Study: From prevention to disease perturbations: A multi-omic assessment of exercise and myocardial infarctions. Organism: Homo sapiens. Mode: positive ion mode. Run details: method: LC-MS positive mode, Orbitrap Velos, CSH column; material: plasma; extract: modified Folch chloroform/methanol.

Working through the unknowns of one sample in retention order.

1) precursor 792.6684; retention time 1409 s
strong (>30%): 262.253 [C18H32N+]
medium (5-30%): 184.074 250.253 [C17H32N+] 263.257 264.268 [C18H34N+] 280.264 [C18H34NO+] 614.623 [C42H80NO+]
weak (<5%): 252.269 282.279 368.389 612.609 630.619
Interpretation: A weak lead: HexCer 42:2;O2, C48H91NO8, [M+H-H2O]+. Estimated probability 0.61.

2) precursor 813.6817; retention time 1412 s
strong (>30%): 184.028 [C8H9O3P+•]
medium (5-30%): 753.623 783.471 784.356 795.709
weak (<5%): 618.630 754.682
Interpretation: C47H94N2O6P+; most likely C47H93N2O6P as [M+H]+. No structure assigned. Likely class: Sphingolipids. A better scan would help confirm this. Estimated probability 0.78.

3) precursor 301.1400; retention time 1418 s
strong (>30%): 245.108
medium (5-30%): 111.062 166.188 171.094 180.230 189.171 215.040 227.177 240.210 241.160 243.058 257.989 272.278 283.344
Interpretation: Tentative composition C16H22NaO4+. A better scan would help confirm this.

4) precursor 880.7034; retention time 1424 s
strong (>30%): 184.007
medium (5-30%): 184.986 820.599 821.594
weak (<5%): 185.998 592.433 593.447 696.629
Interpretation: Tentative composition C52H97NO7P+. The selected precursor is its M+2 isotope peak. Estimated probability 0.64.

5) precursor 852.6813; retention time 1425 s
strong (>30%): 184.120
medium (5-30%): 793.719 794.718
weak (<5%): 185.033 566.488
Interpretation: Tentative composition C50H95NO7P+.

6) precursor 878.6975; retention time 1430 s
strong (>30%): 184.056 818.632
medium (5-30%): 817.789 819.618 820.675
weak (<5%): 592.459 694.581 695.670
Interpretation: Tentative composition C52H97NO7P+. A better scan would help confirm this. Some main peaks are unassigned, so the spectrum may be mixed.

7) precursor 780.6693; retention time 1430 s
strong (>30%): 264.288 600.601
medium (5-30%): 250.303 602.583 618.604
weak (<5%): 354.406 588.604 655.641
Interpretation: Tentative composition C47H90NO7+.

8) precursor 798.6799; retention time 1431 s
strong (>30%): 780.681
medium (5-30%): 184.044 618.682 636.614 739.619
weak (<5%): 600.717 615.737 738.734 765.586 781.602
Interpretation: Tentative composition C47H92NO8+.

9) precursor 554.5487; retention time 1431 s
strong (>30%): 270.279 [C17H36NO+] 554.551 [C35H72NO3+ (precursor)]
medium (5-30%): 283.264 [C18H35O2+] 298.311 [C19H40NO+] 311.295 [C20H39O2+]
weak (<5%): 271.283 284.267 288.290 [C17H38NO2+] 299.314 312.298
Interpretation: Tentative composition C35H72NO3+. A better scan would help confirm this. Estimated probability 0.80.

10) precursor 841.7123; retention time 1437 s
strong (>30%): 184.062 [C11H8N2O+•] 823.718
medium (5-30%): 781.636 [C46H88NO6P+•] 782.613
weak (<5%): 717.651 780.705
Interpretation: Likely the lipid SM 44:2;O2 (C49H97N2O6P, [M+H]+). A better scan would help confirm this. Estimated probability 0.88.

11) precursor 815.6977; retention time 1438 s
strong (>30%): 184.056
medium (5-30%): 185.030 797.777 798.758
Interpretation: The ion is C47H96N2O6P+. A better scan would help confirm this. Some main peaks are unassigned, so the spectrum may be mixed.

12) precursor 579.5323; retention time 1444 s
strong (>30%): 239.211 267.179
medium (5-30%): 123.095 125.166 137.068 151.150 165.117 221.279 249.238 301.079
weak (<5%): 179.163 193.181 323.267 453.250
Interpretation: The ion is C37H71O4+. A better scan would help confirm this.

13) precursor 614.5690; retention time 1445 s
strong (>30%): 264.268 [C18H34N+] 392.389
medium (5-30%): 95.085 [C7H11+] 97.101 [C7H13+] 121.101 [C9H13+] 135.117 [C10H15+] 265.271 368.388 [C24H50NO+] 596.398
weak (<5%): 93.070
Interpretation: Tentative composition C37H76NO5+. Estimated probability 0.57.

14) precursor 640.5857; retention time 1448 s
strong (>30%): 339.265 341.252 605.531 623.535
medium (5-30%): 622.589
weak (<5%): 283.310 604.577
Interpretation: Tentative composition C39H78NO5+. Some main peaks are unassigned, so the spectrum may be mixed.

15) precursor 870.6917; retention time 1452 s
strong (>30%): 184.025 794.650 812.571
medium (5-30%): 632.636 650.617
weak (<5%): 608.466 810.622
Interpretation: The ion is C50H97NO8P+. A better scan would help confirm this.

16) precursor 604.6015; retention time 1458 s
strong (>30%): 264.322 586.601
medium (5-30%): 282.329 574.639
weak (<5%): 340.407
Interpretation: Tentative composition C40H78NO2+. A better scan would help confirm this. Some main peaks are unassigned, so the spectrum may be mixed.

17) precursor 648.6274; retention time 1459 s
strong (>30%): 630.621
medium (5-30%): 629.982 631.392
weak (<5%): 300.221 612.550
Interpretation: Tentative composition C42H82NO3+.

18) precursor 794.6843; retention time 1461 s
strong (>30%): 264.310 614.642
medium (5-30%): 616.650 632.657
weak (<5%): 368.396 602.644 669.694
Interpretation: The ion is C48H92NO7+. A better scan would help confirm this.

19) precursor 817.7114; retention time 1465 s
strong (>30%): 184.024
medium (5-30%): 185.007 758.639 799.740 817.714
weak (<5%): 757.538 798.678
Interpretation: Tentative composition C47H98N2O6P+. A better scan would help confirm this.

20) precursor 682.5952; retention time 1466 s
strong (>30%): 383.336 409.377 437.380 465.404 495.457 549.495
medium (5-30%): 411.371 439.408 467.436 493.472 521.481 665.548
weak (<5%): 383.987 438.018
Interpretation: The ion is C41H80NO6+. A better scan would help confirm this.

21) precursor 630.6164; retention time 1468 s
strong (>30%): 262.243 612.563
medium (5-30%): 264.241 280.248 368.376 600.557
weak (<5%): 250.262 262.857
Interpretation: The ion is C42H80NO2+. A better scan would help confirm this. Some main peaks are unassigned, so the spectrum may be mixed.

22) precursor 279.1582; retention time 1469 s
strong (>30%): 149.023 [C8H5O3+]
Interpretation: C16H23O4+; most likely C16H22O4 as [M+H]+. No structure assigned. A better scan would help confirm this. Estimated probability 0.81.
Structure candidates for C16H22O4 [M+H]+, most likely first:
Dibutyl phthalate, CCCCOC(=O)c1ccccc1C(=O)OCCCC 0.25
Diisobutyl phthalate, CC(C)COC(=O)c1ccccc1C(=O)OCC(C)C 0.07
Octyl hydrogen phthalate, CCCCCCCCOC(=O)c1ccccc1C(=O)O 0.05
none of these 0.63

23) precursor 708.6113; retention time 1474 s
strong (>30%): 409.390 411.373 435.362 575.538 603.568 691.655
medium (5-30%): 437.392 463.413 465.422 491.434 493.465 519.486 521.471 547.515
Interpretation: The ion is C43H82NO6+. A better scan would help confirm this.

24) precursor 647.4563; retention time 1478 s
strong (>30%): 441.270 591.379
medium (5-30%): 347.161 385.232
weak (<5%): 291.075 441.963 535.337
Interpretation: The ion is C42H64O3P+. A better scan would help confirm this.

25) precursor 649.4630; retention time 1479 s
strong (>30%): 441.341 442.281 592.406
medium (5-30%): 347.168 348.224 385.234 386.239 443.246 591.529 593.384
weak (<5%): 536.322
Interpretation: Tentative composition C42H64O3P+. The selected precursor is its M+2 isotope peak.

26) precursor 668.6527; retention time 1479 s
strong (>30%): 264.269 [C18H34N+] 282.279 [C18H36NO+] 300.290 [C18H38NO2+] 650.645 [C42H84NO3+] 651.648
medium (5-30%): 252.269 [C17H34N+] 265.253 [C18H33O+] 283.282 301.293 318.300 [C18H40NO3+] 368.389 [C24H50NO+] 632.634 [C42H82NO2+] 633.637
weak (<5%): 668.649 [C42H86NO4+ (precursor)]
Interpretation: Likely the lipid Cer 42:0;O3 (C42H85NO4, [M+H]+). Estimated probability 0.72.

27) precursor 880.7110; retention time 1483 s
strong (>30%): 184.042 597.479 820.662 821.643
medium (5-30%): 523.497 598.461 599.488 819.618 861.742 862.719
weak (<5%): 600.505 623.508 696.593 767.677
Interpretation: Tentative composition C52H99NO7P+. A better scan would help confirm this.

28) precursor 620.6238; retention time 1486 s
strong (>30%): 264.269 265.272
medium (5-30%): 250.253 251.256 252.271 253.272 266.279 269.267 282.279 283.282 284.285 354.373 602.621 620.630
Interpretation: Tentative composition C41H80NO2+. The selected precursor is its M+2 isotope peak.

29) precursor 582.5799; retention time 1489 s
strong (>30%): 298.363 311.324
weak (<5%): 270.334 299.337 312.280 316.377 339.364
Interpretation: Tentative composition C37H76NO3+. A better scan would help confirm this.
